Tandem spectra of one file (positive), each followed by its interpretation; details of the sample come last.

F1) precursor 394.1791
70.066  78 C4H8N+
97.065  11 C6H9O+
119.086  21 C9H11+
123.081  18 C8H11O+
146.096  12 C10H12N+
170.097  51
171.104  28
174.092  100
186.092  25 C12H12NO+
202.087  22 C12H12NO2+
234.059  48 C12H12NO2S+
252.069  17 C12H14NO3S+
303.117  34 C16H19N2O2S+ loss of C3H9NO2
349.122  32 C17H21N2O4S+ loss of C2H7N
Annotation: Ion C19H28N3O4S+, likely [M+H]+ of C19H27N3O4S; structure open. This scan alone may not settle the call. (p = 0.76). Elutes at 1027 s.

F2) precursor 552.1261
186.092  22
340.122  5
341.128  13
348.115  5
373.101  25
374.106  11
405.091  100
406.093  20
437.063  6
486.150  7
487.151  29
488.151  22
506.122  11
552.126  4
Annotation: Mass differences fit CH2O2 to 506.122. Tentative formulas, best first: C27H26N3O6S2+ 0.31. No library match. Elutes at 1027 s.

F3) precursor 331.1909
95.086  9 C7H11+
97.065  12 C6H9O+
98.985  10
101.061  5 C5H9O2+
108.045  7
121.102  9 C9H13+
123.081  11 C8H11O+
145.065  5 C10H9O+
166.986  13
203.107  100 C13H15O2+
204.111  9
227.144  6 C16H19O+
285.185  9 C19H25O2+ loss of CH2O2
331.190  80 C20H27O4+ (precursor)
Annotation: Likely 15-Hydroxy-7-oxodehydroabietic acid, CC(C)(O)c1ccc2c(c1)C(=O)CC1C(C)(C(=O)O)CCCC21C or a close isomer (C20H26O4, [M+H]+). (p = 0.72). Elutes at 1028 s.
Chance of each structure for C20H26O4 [M+H]+: 15-Hydroxy-7-oxodehydroabietic acid, CC(C)(O)c1ccc2c(c1)C(=O)CC1C(C)(C(=O)O)CCCC21C, p=50%; CC(C(=O)O)c1ccc2c(c1)CCC1C(C)(C(=O)O)CCCC21C, p=4%; CCc1c(C(=O)O)ccc2c1CCC1C(C)(C(=O)O)CCCC21C, p=3%; none of these, p=43%

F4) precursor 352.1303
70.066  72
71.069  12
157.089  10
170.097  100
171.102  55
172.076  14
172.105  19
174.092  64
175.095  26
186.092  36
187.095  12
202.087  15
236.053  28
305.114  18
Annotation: Low-mass fragments fit 70.066 C4H8N+. No formula scored well. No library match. Elutes at 1028 s.

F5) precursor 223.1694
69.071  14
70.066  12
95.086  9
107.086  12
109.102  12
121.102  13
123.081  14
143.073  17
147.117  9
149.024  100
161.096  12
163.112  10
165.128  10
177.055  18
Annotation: Low-mass fragments fit 147.117 C11H15+, 123.081 C8H11O+, 121.102 C9H13+, 109.102 C8H13+, 107.086 C8H11+, 95.086 C7H11+, 69.071 C5H9+. No formula scored well. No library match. Elutes at 1028 s.

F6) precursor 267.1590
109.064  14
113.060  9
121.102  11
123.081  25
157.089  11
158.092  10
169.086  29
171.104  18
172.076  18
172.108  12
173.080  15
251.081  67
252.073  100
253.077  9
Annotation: Mass differences fit C6H10O4 to 121.102. Low-mass fragments fit 123.081 C8H11O+, 121.102 C9H13+, 113.060 C6H9O2+. No formula scored well. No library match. Elutes at 1029 s.

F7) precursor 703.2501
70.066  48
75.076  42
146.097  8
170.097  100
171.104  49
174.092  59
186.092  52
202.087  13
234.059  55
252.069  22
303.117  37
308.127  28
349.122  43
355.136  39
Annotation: Low-mass fragments fit 146.097 C10H12N+, 70.066 C4H8N+. No formula scored well. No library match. Elutes at 1029 s.

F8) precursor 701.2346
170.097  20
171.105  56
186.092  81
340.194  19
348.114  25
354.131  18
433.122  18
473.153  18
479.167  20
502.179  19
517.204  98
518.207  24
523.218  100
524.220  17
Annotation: Tentative formulas, best first: C37H37N2O12+ 0.19. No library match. Elutes at 1029 s.

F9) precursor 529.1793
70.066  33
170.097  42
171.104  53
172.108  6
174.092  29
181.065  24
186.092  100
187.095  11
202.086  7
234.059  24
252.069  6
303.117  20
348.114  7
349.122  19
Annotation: Low-mass fragments fit 70.066 C4H8N+. No formula scored well. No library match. Elutes at 1029 s.

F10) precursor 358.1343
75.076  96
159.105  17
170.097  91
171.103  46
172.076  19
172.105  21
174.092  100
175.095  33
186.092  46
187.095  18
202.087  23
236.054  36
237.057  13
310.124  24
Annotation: No formula scored well. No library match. Elutes at 1029 s.

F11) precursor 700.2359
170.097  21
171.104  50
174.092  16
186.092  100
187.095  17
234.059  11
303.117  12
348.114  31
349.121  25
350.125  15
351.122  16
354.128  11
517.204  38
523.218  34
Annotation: Tentative formulas, best first: C33H38N3O14+ 0.10. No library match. Elutes at 1029 s.

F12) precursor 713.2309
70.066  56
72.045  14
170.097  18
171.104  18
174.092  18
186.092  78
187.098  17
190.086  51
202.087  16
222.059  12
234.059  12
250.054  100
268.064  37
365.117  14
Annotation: Low-mass fragments fit 72.045 C3H6NO+, 70.066 C4H8N+. No formula scored well. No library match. Elutes at 1029 s.

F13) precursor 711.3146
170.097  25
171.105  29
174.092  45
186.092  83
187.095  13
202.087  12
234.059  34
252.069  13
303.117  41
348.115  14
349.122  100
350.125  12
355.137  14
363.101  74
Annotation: No formula scored well. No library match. Elutes at 1030 s.

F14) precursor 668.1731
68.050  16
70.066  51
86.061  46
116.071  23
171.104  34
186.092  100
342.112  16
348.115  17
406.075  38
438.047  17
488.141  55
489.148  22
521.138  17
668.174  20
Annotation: Low-mass fragments fit 116.071 C5H10NO2+, 86.061 C4H8NO+, 70.066 C4H8N+, 68.050 C4H6N+. Tentative formulas, best first: C31H30N3O14+ 0.19. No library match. Elutes at 1030 s.

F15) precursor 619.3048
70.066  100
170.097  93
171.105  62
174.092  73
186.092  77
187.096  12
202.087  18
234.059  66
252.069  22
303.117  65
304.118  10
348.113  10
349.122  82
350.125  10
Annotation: Low-mass fragments fit 70.066 C4H8N+. No formula scored well. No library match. Elutes at 1030 s.

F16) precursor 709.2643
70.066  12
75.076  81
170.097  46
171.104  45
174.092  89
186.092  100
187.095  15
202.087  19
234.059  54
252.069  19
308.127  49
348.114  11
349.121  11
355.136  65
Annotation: Possibly a dimer of the ion at 355.136. Low-mass fragments fit 70.066 C4H8N+. No formula scored well. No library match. Elutes at 1031 s.

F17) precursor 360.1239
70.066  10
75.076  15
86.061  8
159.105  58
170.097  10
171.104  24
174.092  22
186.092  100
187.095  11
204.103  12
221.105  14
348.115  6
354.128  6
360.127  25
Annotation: Low-mass fragments fit 86.061 C4H8NO+, 70.066 C4H8N+. No formula scored well. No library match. Elutes at 1031 s.

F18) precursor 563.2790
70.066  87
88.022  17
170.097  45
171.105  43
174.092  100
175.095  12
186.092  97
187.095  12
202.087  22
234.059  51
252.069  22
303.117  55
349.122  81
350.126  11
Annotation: Low-mass fragments fit 70.066 C4H8N+. Tentative formulas, best first: C29H43N2O7S+ 0.30. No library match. Elutes at 1032 s.

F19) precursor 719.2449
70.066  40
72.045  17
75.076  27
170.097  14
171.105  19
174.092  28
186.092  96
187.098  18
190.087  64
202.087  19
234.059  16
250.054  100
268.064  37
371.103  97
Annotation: Low-mass fragments fit 72.045 C3H6NO+, 70.066 C4H8N+. No formula scored well. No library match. Elutes at 1032 s.

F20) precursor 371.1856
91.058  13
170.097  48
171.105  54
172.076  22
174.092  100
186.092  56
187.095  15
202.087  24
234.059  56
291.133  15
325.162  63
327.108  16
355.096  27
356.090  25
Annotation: No formula scored well. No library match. Elutes at 1032 s.

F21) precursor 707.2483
170.097  15
171.104  29
174.092  26
186.092  100 C12H12NO+
187.095  14
234.059  16 C12H12NO2S+
348.114  23
349.122  35 C21H13N6+
354.130  17
355.137  15
479.167  14
508.193  16 C35H26NO3+
523.218  81
524.221  15
Annotation: Best ion formula, uncertain: C38H39N6O4S2+. This ion alone may not settle the call. (p = 0.55). Elutes at 1032 s.

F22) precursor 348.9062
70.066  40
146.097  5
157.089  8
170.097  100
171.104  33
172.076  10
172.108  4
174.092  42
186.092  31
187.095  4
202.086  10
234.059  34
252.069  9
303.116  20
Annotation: Low-mass fragments fit 146.097 C10H12N+, 70.066 C4H8N+. No formula scored well. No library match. Elutes at 1032 s.

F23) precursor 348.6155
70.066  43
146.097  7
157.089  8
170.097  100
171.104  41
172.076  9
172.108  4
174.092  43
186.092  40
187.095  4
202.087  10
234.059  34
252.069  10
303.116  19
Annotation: Low-mass fragments fit 146.097 C10H12N+, 70.066 C4H8N+. No formula scored well. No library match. Elutes at 1032 s.

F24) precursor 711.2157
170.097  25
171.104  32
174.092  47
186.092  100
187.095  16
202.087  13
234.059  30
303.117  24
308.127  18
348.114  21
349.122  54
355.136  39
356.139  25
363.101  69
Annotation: No formula scored well. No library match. Elutes at 1033 s.

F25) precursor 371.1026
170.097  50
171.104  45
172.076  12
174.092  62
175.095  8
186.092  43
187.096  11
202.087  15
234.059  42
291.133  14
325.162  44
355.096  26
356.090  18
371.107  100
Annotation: No formula scored well. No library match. Elutes at 1033 s.

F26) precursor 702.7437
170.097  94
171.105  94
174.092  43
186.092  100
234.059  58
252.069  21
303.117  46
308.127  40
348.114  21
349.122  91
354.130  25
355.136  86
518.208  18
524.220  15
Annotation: No formula scored well. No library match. Elutes at 1033 s.

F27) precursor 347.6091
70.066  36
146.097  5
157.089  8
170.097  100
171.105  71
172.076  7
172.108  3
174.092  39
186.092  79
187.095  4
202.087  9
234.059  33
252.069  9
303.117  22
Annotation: Low-mass fragments fit 70.066 C4H8N+. No formula scored well. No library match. Elutes at 1034 s.

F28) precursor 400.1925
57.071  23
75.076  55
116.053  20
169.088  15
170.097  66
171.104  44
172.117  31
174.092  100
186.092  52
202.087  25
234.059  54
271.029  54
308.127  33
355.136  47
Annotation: Mass differences fit C2H7N to 355.136. Low-mass fragments fit 57.071 C4H9+. No formula scored well. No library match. Elutes at 1034 s.

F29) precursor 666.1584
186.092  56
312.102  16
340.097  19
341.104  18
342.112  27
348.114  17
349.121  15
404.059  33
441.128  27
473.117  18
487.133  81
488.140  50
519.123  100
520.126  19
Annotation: Tentative formulas, best first: C29H33NO15P+ 0.08. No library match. Elutes at 1035 s.

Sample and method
Source given for the study: environmental samples
Sample: method: amino acid targeted analysis; material: fracking fluid
Title: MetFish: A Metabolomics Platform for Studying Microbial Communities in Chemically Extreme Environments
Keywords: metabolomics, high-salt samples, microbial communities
